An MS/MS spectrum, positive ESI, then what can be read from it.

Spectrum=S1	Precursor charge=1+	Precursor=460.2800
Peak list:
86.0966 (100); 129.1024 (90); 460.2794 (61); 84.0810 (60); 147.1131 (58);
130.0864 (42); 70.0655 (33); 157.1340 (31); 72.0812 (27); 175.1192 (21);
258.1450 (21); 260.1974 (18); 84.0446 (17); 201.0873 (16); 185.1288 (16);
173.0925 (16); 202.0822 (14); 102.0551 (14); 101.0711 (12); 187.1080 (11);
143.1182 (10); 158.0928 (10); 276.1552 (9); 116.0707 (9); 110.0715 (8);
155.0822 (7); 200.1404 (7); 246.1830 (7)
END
Best ion formula, uncertain: C21H44NNaO6P+. This spectrum alone may not be enough to confirm it. It comes off at 20 s.

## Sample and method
Sample origin: Mus musculus
MS platform: Q Exactive
Extract: methanol-water (1:1)
Method: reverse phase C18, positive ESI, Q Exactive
Material: ileum
Dataset: ABX 3D Mouse Plates 1-16
